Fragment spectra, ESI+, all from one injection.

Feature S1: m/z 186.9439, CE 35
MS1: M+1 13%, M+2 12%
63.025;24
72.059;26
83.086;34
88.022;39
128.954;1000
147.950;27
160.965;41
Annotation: Likely inorganic or metal-containing ion. Retention time: 22.1 min.

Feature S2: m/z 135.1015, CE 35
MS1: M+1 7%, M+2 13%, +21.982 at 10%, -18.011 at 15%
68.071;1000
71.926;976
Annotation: The ion is C6H15O3+. A better scan would help confirm this. Retention time: 22.2 min.

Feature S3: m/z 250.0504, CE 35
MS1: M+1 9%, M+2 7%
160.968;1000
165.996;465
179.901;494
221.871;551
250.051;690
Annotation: The ion is C7H17KNO4S+. This ion alone may not settle the call. Retention time: 22.2 min.

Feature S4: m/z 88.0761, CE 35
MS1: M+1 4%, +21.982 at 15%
52.907;13
53.037;14
70.066;217 "C4H8N+ loss of H2O"
88.076;1000 "C4H10NO+ (precursor)"
Annotation: Ion C4H10NO+, likely [M+H]+ of C4H9NO; structure open. A better scan would help confirm this. Retention time: 22.3 min.
Possible structures for C4H9NO [M+H]+ (probability): 2-(1-Aziridinyl)ethanol, OCCN1CC1, p=26%; (1-methylaziridin-2-yl)methanol, CN1CC1CO, p=6%; 1-(methylamino)prop-2-en-1-ol, C=CC(O)NC, p=4%; not listed, p=64%

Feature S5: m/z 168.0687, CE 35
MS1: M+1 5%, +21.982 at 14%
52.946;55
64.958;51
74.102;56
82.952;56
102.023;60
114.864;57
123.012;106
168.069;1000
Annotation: Tentative composition C5H14NO3S+. May be an in-source fragment. Retention time: 22.3 min.

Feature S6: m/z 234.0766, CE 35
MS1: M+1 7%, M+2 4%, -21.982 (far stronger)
112.073;172 "C4H11NNaO+ loss of C3H6O3S"
144.993;1000 "C3H6NaO3S+ loss of C4H11NO"
234.077;289 "C7H17NNaO4S+ (precursor)"
Annotation: Ion C7H17NNaO4S+, likely [M+Na]+ of C7H17NO4S; structure open. Class: Organic sulfonic acids and derivatives. A better scan would help confirm this. Retention time: 22.3 min.
Possible structures for C7H17NO4S [M+Na]+ (probability): C[N+](C)(CCO)CCCS(=O)(=O)[O-], p=43%; not listed, p=57%

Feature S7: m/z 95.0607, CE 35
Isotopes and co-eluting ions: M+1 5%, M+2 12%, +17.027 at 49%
54.035;28 "C3H4N+ loss of C2H3N"
67.055;82
68.050;127 "C4H6N+ loss of HCN"
95.061;1000 "C5H7N2+ (precursor)"
Annotation: Ion C5H7N2+, likely [M+H]+ of C5H6N2; structure open. Retention time: 22.4 min.
Possible structures for C5H6N2 [M+H]+ (probability): 2-methylpyrazine, Cc1cnccn1, p=9%; 1-Vinylimidazole, C=Cn1ccnc1, p=7%; not listed, p=84%

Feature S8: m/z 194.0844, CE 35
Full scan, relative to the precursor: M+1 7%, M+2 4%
63.040;27
71.074;68
72.081;867 "C4H10N+ loss of C3H6O3S"
91.055;30
118.938;26
123.011;367 "C3H7O3S+ loss of C4H9N"
123.115;28
135.044;80
141.021;41
147.081;92
148.112;72
158.059;27
194.085;1000 "C7H16NO3S+ (precursor)"
Annotation: Tentatively 3-[2-hydroxypropyl(methyl)amino]propane-1-sulfonic acid, CC(O)CN(C)CCCS(=O)(=O)O or a related isomer (C7H17NO4S, [M+H-H2O]+). Retention time: 22.4 min.
Possible structures for C7H17NO4S [M+H-H2O]+ (probability): 3-[2-hydroxypropyl(methyl)amino]propane-1-sulfonic acid, CC(O)CN(C)CCCS(=O)(=O)O, p=27%; C[N+](C)(CCO)CCCS(=O)(=O)[O-], p=3%; not listed, p=70%

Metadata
Source: Homo sapiens
Acquired on: Thermo Q Exactive Orbitrap
Time: day 3
Material: primary NK cells from blood
Treatment: IL-2 and IL-15 stimulation
Title: Primary human and mouse NK cell metabolomics
Repository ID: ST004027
